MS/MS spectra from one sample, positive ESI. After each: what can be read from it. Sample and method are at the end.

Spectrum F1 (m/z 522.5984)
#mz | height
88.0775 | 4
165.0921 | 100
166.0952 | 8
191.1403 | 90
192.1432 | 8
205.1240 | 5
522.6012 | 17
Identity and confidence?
Composition C36H76N+; not identified further. A better scan would help confirm this. Much of the strong signal is not assigned to this ion. Elutes at 765 s.

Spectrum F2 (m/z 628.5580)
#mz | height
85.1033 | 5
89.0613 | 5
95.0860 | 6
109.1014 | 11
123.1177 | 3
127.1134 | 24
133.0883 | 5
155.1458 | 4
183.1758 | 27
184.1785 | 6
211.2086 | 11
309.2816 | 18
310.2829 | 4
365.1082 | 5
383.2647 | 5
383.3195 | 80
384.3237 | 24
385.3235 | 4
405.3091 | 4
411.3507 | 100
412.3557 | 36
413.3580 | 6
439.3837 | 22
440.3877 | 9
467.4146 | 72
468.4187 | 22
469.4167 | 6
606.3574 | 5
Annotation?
Fragments with one fitting formula: 109.1014 C8H13+, 95.0860 C7H11+. Elutes at 493 s.

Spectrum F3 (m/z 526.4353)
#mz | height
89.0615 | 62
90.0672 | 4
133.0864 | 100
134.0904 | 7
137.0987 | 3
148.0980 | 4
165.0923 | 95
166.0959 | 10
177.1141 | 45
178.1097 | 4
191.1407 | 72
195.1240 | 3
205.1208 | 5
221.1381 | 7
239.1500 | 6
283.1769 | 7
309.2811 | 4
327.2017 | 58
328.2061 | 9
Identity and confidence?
Fragments with one fitting formula: 165.0923 C10H13O2+. Elutes at 488 s.

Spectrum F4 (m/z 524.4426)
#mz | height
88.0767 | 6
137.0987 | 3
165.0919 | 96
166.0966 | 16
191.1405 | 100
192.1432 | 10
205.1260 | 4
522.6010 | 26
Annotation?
Fragments with one fitting formula: 165.0919 C10H13O2+, 88.0767 C4H10NO+. Elutes at 764 s.

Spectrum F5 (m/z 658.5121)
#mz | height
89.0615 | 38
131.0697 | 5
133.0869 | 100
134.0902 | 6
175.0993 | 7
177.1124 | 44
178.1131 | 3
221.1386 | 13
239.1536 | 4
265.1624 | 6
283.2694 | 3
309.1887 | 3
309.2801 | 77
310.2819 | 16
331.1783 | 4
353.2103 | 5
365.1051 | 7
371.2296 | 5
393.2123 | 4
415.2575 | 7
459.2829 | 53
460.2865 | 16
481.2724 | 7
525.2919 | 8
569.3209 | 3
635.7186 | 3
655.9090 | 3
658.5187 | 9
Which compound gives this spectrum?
Ion C33H72NO11+, likely [M+NH4]+ of C33H68O11; structure open. Elutes at 484 s.
Possible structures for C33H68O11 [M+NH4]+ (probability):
  0.13 CCCCCCCCCCCC(C)OCCOCCOCCOCCOCCOCCOCCOCCOCCOCCO
  0.11 C13-Alcohol-10-ethoxylate, CCCCCCCCCCCCCOCCOCCOCCOCCOCCOCCOCCOCCOCCOCCO
  0.76 something else
Assigned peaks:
  m/z 658.5187 C33H72NO11+ precursor
  m/z 459.2829 C20H43O11+ (loss of C13H29N)
  m/z 371.2296 C16H35O9+
  m/z 309.2801 C20H37O2+
  m/z 221.1386 C10H21O5+
  m/z 177.1124 C8H17O4+
  m/z 131.0697 C6H11O3+

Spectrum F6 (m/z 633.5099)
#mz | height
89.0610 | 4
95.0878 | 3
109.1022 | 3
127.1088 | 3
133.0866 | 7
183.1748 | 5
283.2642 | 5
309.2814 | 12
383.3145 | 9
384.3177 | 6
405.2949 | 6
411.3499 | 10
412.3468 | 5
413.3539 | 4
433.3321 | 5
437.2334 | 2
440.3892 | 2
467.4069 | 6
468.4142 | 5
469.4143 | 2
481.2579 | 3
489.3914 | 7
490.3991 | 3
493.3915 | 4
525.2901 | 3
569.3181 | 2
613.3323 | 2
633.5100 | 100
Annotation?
Fragments with one fitting formula: 109.1022 C8H13+. Elutes at 480 s.

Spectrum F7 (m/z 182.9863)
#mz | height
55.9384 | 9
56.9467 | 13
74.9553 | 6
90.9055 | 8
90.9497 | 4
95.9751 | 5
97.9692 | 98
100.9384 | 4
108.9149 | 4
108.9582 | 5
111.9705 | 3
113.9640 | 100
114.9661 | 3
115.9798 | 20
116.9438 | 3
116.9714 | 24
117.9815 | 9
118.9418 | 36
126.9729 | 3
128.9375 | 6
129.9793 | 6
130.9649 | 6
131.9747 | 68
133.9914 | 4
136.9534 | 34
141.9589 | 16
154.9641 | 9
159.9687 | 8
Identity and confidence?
Likely inorganic or metal-containing ion. Elutes at 804 s.

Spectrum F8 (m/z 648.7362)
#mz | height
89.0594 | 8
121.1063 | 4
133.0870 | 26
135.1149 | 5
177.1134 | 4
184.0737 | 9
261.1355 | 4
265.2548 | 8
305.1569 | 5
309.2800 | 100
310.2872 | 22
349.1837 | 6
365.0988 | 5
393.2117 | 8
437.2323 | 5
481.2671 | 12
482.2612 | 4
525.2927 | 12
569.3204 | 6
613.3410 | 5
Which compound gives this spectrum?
Fragments with one fitting formula: 89.0594 C4H9O2+. Elutes at 487 s.

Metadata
Source given for the study: food metagenome
Instrument: maXis
Study design: Untargeted LC-MS/MS metabolomics of non-fermented liquid foods and beverages such as sauces, juices, milks and sodas, from the Global FoodOmics project. Samples are ethanol extracts of diverse food items, with blanks and a standard mix as controls.
Material: Milk_cows_fluid_1_fat
Method: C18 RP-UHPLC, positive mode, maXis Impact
Extract: ethanol
Project: GFOP - Food - Plate8 normalLQ
